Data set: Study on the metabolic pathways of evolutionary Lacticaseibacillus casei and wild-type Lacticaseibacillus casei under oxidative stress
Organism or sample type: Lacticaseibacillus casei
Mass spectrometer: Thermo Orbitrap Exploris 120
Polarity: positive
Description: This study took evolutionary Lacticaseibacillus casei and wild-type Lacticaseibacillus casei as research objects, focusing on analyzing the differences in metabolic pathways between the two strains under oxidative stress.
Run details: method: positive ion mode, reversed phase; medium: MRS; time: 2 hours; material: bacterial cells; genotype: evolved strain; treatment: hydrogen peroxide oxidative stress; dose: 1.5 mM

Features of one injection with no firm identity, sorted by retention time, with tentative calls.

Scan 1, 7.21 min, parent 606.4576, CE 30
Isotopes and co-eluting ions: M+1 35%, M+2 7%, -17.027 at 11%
• 67.054 → 4 <C5H7+>
• 69.070 → 2
• 81.070 → 10 <C6H9+>
• 83.086 → 2
• 87.044 → 2
• 89.060 → 15
• 93.070 → 1
• 95.085 → 11 <C7H11+>
• 97.101 → 1
• 107.085 → 1
• 109.101 → 6 <C8H13+>
• 121.101 → 2
• 123.117 → 3
• 133.086 → 10
• 135.117 → 1
• 137.132 → 2
• 147.117 → 1
• 149.132 → 1
• 151.148 → 2
• 165.163 → 1
• 177.112 → 2
• 245.225 → 2
• 289.252 → 2
• 307.263 → 100 <C20H35O2+>
• 308.267 → 4
• 351.290 → 1
• 383.141 → 5
• 439.203 → 25
• 493.314 → 1
• 495.266 → 58
• 551.328 → 7
• 563.434 → 1
• 578.456 → 2
• 606.456 → 3 <C32H64NO9+ precursor>
Result: C32H64NO9+; most likely C32H60O9 as [M+NH4]+. No structure assigned. Estimated probability 0.85.
Structure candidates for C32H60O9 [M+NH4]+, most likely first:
- CCCCCC=CCC=CCCCCCCCC(=O)OCCOCCOCCOCCOCCOCCOCCO (in silico) (0.18)
- other (0.82)

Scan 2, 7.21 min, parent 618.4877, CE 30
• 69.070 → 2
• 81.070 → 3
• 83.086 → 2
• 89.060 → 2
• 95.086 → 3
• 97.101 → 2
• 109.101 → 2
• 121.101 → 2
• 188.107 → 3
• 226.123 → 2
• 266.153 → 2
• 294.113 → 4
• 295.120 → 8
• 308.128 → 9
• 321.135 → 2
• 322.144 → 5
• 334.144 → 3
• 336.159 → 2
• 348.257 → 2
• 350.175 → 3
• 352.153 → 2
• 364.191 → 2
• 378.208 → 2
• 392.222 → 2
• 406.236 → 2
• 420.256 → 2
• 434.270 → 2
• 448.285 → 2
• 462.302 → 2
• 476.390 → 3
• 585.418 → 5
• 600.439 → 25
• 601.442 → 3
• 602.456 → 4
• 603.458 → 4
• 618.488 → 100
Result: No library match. Formula: undetermined. By mass alone: 121.101 C9H13+, 109.101 C8H13+, 97.101 C7H13+, 95.086 C7H11+, 89.060 C4H9O2+, 83.086 C6H11+, 81.070 C6H9+, 69.070 C5H9+. The spectrum may be mixed.

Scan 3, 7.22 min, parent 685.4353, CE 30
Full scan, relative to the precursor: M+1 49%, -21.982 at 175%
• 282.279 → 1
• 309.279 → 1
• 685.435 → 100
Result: Composition C42H63NaO4P+; not identified further. Another ion of the same compound would help confirm this.

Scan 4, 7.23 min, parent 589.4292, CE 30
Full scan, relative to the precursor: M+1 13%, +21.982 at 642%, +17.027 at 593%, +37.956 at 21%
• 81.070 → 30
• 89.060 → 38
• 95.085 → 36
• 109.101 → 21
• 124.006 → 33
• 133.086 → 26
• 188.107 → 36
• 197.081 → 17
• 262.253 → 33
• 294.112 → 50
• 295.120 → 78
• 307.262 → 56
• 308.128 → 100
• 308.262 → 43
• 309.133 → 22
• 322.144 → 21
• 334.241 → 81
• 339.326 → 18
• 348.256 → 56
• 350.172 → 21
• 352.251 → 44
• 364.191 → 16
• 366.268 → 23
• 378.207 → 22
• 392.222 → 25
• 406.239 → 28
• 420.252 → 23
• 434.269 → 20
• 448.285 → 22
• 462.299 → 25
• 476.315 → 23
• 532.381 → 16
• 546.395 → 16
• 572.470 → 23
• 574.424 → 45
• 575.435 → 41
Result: Best ion formula, uncertain: C32H61O9+. Another ion of the same compound would help confirm this. Much of the strong signal is not assigned to this ion.

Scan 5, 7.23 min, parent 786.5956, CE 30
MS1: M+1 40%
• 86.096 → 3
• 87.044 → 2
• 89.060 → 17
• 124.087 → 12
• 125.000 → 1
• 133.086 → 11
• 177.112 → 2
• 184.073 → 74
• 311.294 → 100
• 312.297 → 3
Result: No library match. Formula: undetermined. By mass alone: 133.086 C6H13O3+, 124.087 C6H10N3+, 89.060 C4H9O2+. Often a marker: 89.060 (polyethylene glycol unit); isomers are possible.

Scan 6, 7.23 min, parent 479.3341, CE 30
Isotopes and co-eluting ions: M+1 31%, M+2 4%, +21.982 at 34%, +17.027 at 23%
• 89.060 → 1
• 161.132 → 1 <C12H17+>
• 257.226 → 2 <C19H29+>
• 479.334 → 100 <C26H48NaO6+ precursor>
Result: C26H48NaO6+; most likely C26H48O6 as [M+Na]+. No structure assigned. Likely class: Fatty Acyls. Another ion of the same compound would help confirm this. Estimated probability 0.86.

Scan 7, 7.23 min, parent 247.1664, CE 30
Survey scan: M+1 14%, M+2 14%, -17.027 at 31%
• 98.984 → 1
• 124.087 → 100 <C6H10N3+>
• 125.090 → 1
• 148.087 → 3
• 165.113 → 3
• 189.113 → 2
• 206.140 → 2
Result: Best ion formula, uncertain: C12H19N6+. Estimated probability 0.74.

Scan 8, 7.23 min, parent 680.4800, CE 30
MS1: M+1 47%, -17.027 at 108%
• 89.059 → 1
• 309.278 → 1
• 439.203 → 8 <C26H32O4P+>
• 495.266 → 93 <C30H40O4P+>
• 496.270 → 4
• 551.328 → 100 <C34H48O4P+>
• 552.327 → 4
• 607.263 → 1
• 607.391 → 41 <C38H56O4P+ (C4H11N lost)>
• 608.394 → 2
• 663.451 → 5 <C42H64O4P+ (NH3 lost)>
Result: Tentatively Tris(2,4-di-tert-butylphenyl)phosphate, CC(C)(C)c1ccc(OP(=O)(Oc2ccc(C(C)(C)C)cc2C(C)(C)C)Oc2ccc(C(C)(C)C)cc2C(C)(C)C)c(C(C)(C)C)c1 (C42H63O4P, [M+NH4]+). Estimated probability 0.63.
Structure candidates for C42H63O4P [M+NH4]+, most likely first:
- Tris(2,4-di-tert-butylphenyl)phosphate, CC(C)(C)c1ccc(OP(=O)(Oc2ccc(C(C)(C)C)cc2C(C)(C)C)Oc2ccc(C(C)(C)C)cc2C(C)(C)C)c(C(C)(C)C)c1 (0.63)
- other (0.37)

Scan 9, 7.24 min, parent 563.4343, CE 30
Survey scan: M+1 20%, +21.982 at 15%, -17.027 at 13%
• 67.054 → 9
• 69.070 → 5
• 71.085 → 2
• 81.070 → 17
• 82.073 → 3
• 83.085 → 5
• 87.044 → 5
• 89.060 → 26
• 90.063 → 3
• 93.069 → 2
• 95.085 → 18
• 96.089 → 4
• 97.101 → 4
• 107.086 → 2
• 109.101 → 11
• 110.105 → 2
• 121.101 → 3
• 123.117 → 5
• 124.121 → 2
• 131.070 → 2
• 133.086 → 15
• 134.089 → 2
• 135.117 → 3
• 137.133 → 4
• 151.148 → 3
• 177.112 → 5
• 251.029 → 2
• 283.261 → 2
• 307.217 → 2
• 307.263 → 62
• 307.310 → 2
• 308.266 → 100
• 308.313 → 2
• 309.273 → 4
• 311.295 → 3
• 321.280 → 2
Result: Composition C30H60NO8+; not identified further. Likely class: Fatty Acyls. The selected precursor is its M+1 isotope peak. Estimated probability 0.98.

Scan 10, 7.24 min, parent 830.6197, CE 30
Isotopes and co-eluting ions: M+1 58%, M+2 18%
• 87.044 → 2
• 89.060 → 16 <C4H9O2+>
• 133.086 → 11 <C6H13O3+>
• 177.112 → 2
• 311.294 → 100 <C20H39O2+>
• 312.298 → 4
• 650.644 → 2
Result: Likely CCCCCCCCCCCCCCCCCC(=O)OCCOCCOCCOCCOCCOCCOCCOCCOCCOCCOCCOCCO or a close isomer (C42H84O14, [M+NH4]+). Estimated probability 0.73.
Structure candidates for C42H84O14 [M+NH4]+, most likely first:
- CCCCCCCCCCCCCCCCCC(=O)OCCOCCOCCOCCOCCOCCOCCOCCOCCOCCOCCOCCO (0.73)
- other (0.27)

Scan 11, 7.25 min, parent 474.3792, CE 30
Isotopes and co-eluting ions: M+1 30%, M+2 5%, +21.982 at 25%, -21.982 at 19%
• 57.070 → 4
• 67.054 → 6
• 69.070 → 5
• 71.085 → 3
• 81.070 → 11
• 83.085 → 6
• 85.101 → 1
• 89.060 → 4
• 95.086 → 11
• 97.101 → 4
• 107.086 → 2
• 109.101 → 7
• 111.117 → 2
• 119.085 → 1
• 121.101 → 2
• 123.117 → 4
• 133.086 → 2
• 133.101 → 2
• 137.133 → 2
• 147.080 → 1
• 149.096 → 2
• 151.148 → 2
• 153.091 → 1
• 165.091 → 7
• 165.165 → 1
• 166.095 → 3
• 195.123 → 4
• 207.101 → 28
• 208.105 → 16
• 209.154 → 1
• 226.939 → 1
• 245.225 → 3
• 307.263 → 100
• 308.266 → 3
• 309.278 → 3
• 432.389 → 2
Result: Composition C26H52NO6+; not identified further. This scan alone may not settle the call. Much of the strong signal is not assigned to this ion.

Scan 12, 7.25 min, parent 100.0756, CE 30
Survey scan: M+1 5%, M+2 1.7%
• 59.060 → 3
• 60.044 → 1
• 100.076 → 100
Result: Best ion formula, uncertain: C5H10NO+. This scan alone may not settle the call.

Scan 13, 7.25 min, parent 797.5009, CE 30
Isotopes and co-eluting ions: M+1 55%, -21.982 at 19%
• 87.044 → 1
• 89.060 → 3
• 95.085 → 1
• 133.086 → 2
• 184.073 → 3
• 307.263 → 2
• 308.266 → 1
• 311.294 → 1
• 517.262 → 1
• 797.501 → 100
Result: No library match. Formula: undetermined. By mass alone: 133.086 C6H13O3+, 95.085 C7H11+, 89.060 C4H9O2+, 87.044 C4H7O2+. Often a marker: 133.086 (polyethylene glycol unit), 89.060 (polyethylene glycol unit); isomers are possible.

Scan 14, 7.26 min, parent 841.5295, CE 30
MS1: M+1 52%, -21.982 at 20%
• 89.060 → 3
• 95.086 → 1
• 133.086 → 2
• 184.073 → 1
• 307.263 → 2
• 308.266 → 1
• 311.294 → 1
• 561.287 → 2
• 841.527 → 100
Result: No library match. Formula: undetermined. By mass alone: 133.086 C6H13O3+, 95.086 C7H11+, 89.060 C4H9O2+. Often a marker: 133.086 (polyethylene glycol unit), 89.060 (polyethylene glycol unit); isomers are possible.

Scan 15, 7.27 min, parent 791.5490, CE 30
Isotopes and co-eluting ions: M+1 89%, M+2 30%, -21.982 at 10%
• 83.049 → 5 <C5H7O+>
• 83.085 → 3 <C6H11+>
• 85.040 → 8
• 87.044 → 19 <C4H7O2+>
• 87.951 → 4
• 88.063 → 27
• 89.060 → 25 <C4H9O2+>
• 95.049 → 2 <C6H7O+>
• 95.086 → 9 <C7H11+>
• 97.101 → 2
• 99.044 → 16 <C5H7O2+>
• 109.101 → 7 <C8H13+>
• 111.044 → 12 <C6H7O2+>
• 113.060 → 2 <C6H9O2+>
• 121.101 → 2 <C9H13+>
• 123.117 → 3 <C9H15+>
• 125.060 → 5 <C7H9O2+>
• 129.054 → 3 <C6H9O3+>
• 130.061 → 7
• 130.086 → 3
• 130.159 → 8
• 131.070 → 4 <C6H11O3+>
• 133.086 → 13 <C6H13O3+>
• 137.060 → 3 <C8H9O2+>
• 149.132 → 2 <C11H17+>
• 155.070 → 10 <C8H11O3+>
• 173.080 → 3 <C8H13O4+>
• 177.112 → 2 <C8H17O4+>
• 184.073 → 4 <C9H12O4+•>
• 199.096 → 3 <C10H15O4+>
• 264.268 → 13
• 307.263 → 42 <C20H35O2+>
• 308.267 → 2
• 309.279 → 2 <C20H37O2+>
• 321.279 → 41 <C21H37O2+>
• 791.549 → 100 <C40H80NaO13+ precursor>
Result: Tentatively CCCCCCCCCCCCCCCCCC(=O)OCCOCCOCCOCCOCCOCCOCCOCCOCCOCCOCCO or a related isomer (C40H80O13, [M+Na]+). Another ion of the same compound would help confirm this. Estimated probability 0.62.

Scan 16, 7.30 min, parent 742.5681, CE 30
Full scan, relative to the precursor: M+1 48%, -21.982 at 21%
• 87.044 → 2
• 89.060 → 16 <C4H9O2+>
• 133.086 → 9 <C6H13O3+>
• 177.112 → 2
• 306.279 → 5 <C20H36NO+>
• 307.283 → 1
• 308.294 → 4
• 311.294 → 100 <C20H39O2+>
• 312.298 → 4
Result: Tentatively CCCCCCCCCCCCCCCCCC(=O)OCCOCCOCCOCCOCCOCCOCCOCCOCCOCCO or a related isomer (C38H76O12, [M+NH4]+). Estimated probability 0.68.
Structure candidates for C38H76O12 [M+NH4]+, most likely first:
- CCCCCCCCCCCCCCCCCC(=O)OCCOCCOCCOCCOCCOCCOCCOCCOCCOCCO (0.68)
- other (0.32)
